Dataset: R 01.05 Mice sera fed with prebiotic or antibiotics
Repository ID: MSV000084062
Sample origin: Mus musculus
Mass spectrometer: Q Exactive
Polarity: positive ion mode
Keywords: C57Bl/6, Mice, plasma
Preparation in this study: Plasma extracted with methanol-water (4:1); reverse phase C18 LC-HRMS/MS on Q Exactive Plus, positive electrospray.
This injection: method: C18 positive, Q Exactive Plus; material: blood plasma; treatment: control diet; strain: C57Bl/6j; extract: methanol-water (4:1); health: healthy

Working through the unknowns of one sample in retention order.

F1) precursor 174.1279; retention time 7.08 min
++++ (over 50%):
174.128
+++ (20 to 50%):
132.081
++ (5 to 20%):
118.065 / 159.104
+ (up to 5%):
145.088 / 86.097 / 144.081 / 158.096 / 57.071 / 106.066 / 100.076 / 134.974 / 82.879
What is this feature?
[M+H]+ of C12H15N, probably 2,2,4-Trimethyl-1,2-dihydroquinoline, CC1=CC(C)(C)Nc2ccccc21.
Peaks: 57.071 = C4H9+; 86.097 = C5H12N+; 106.066 = C7H8N+; 118.065 = C8H8N+; 132.081 = C9H10N+; 144.081 = C10H10N+; 145.088 = C10H11N+•; 158.096 = C11H12N+; 159.104 = C11H13N+•; 174.128 = C12H16N+ precursor
Structure candidates for C12H15N [M+H]+, most likely first: 2,2,4-Trimethyl-1,2-dihydroquinoline, CC1=CC(C)(C)Nc2ccccc21 81%; something else 19%

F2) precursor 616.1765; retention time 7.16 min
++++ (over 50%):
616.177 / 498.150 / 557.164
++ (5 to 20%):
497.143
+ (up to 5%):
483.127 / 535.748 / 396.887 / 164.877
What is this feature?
Tentative formulas, best first: C28H30N3O13+, score 0.15. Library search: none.

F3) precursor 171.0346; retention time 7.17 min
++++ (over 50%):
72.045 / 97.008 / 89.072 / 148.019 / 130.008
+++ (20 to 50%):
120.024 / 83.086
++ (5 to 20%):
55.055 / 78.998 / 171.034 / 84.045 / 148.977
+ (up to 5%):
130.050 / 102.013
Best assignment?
Fragments with one fitting formula: 84.045 C4H6NO+, 55.055 C4H7+. No formula scored well. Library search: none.

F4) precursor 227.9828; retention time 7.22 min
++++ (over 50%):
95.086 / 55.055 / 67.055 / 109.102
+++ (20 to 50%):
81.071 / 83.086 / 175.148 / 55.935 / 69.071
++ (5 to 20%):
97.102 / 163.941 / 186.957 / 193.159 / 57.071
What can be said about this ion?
Reads as inorganic or metal-containing ion. A better scan would help confirm this.

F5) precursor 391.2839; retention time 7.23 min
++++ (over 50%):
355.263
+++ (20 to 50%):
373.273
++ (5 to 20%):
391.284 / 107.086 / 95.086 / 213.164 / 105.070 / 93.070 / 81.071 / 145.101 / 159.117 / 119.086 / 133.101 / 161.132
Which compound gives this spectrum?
Ion formula C24H39O4+; adduct and structure open. Class: Steroids and steroid derivatives.
Peaks: 81.071 = C6H9+; 93.070 = C7H9+; 95.086 = C7H11+; 105.070 = C8H9+; 107.086 = C8H11+; 119.086 = C9H11+; 133.101 = C10H13+; 145.101 = C11H13+; 159.117 = C12H15+; 161.132 = C12H17+; 213.164 = C16H21+; 391.284 = C24H39O4+ precursor

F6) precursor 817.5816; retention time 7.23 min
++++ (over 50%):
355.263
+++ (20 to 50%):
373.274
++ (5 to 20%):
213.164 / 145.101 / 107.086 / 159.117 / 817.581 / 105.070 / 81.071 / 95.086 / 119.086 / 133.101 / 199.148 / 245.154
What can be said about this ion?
Ion formula C48H81O10+; adduct and structure open.

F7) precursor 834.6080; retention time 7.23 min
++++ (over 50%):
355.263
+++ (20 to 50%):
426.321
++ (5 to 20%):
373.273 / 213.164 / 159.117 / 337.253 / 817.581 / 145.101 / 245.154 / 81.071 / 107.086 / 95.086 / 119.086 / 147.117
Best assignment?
Ion formula C48H84NO10+; adduct and structure open. This ion alone may not settle the call.

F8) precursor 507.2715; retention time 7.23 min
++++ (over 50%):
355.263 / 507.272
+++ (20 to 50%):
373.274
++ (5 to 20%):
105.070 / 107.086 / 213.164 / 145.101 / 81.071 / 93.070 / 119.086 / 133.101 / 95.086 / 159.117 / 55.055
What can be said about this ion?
Tentative composition C24H44O9P+. This spectrum alone may not be enough to confirm it.
Peaks: 55.055 = C4H7+; 81.071 = C6H9+; 93.070 = C7H9+; 95.086 = C7H11+; 105.070 = C8H9+; 107.086 = C8H11+; 119.086 = C9H11+; 133.101 = C10H13+; 145.101 = C11H13+; 159.117 = C12H15+; 213.164 = C16H21+; 355.263 = C17H40O5P+; 507.272 = C24H44O9P+ precursor

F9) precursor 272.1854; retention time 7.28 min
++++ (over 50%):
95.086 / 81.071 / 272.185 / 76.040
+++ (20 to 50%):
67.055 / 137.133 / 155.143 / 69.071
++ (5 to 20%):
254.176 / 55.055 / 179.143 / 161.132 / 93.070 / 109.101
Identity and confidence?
Tentatively the lipid FA 12:1;O amide of glycine (C14H25NO4, [M+H]+).
Peaks: 55.055 = C4H7+; 67.055 = C5H7+; 69.071 = C5H9+; 76.040 = C2H6NO2+; 81.071 = C6H9+; 93.070 = C7H9+; 95.086 = C7H11+; 109.101 = C8H13+; 137.133 = C10H17+; 155.143 = C10H19O+; 161.132 = C12H17+; 254.176 = C14H24NO3+; 272.185 = C14H26NO4+ precursor

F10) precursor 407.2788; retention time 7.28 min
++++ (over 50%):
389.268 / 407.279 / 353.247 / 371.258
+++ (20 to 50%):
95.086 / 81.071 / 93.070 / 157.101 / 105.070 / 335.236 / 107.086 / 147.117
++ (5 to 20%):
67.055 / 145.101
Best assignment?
Ion formula C24H39O5+; adduct and structure open.
Peaks: 67.055 = C5H7+; 81.071 = C6H9+; 93.070 = C7H9+; 95.086 = C7H11+; 105.070 = C8H9+; 107.086 = C8H11+; 145.101 = C11H13+; 147.117 = C11H15+; 157.101 = C12H13+; 371.258 = C24H35O3+; 407.279 = C24H39O5+ precursor

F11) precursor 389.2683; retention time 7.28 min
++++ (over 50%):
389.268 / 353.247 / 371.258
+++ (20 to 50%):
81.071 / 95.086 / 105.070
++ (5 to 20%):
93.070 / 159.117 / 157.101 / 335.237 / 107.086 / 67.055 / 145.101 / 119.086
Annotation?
Ion formula C24H37O4+; adduct and structure open. Class: Steroids and steroid derivatives. Possibly formed in the source.
Peaks: 67.055 = C5H7+; 81.071 = C6H9+; 93.070 = C7H9+; 95.086 = C7H11+; 105.070 = C8H9+; 107.086 = C8H11+; 119.086 = C9H11+; 145.101 = C11H13+; 157.101 = C12H13+; 159.117 = C12H15+; 371.258 = C24H35O3+; 389.268 = C24H37O4+ precursor

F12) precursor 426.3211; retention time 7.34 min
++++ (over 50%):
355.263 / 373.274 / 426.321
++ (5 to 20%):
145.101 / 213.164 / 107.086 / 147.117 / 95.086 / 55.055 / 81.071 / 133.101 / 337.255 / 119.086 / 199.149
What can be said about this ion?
[M+NH4]+ of C24H40O5; best candidate, uncertain: cholic acid, CC(CCC(=O)O)C1CCC2C3C(O)CC4CC(O)CCC4(C)C3CC(O)C12C.
Peaks: 55.055 = C4H7+; 81.071 = C6H9+; 95.086 = C7H11+; 107.086 = C8H11+; 119.086 = C9H11+; 133.101 = C10H13+; 145.101 = C11H13+; 147.117 = C11H15+; 199.149 = C15H19+; 213.164 = C16H21+; 337.255 = C24H33O+; 373.274 = C24H37O3+; 426.321 = C24H44NO5+ precursor
Structure candidates for C24H40O5 [M+NH4]+, most likely first: cholic acid, CC(CCC(=O)O)C1CCC2C3C(O)CC4CC(O)CCC4(C)C3CC(O)C12C 55%; Muricholic acid, CC(CCC(=O)O)C1CCC2C3C(O)C(O)C4CC(O)CCC4(C)C3CCC12C 7%; something else 38%

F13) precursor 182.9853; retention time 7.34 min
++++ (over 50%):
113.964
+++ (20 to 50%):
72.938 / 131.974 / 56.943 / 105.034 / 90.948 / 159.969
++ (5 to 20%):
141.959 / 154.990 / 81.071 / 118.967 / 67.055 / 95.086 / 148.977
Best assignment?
Reads as inorganic or metal-containing ion.

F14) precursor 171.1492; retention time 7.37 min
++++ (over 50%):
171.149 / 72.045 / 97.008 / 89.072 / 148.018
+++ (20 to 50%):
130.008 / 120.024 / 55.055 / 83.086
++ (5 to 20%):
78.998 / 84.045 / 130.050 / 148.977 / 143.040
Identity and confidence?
Likely formula C9H18N2O ([M+H]+, ion C9H19N2O+).

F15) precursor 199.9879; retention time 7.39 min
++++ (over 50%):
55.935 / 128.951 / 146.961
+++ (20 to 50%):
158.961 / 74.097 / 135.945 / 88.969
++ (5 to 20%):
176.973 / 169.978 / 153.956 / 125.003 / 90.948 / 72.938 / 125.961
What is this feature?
Reads as inorganic or metal-containing ion.
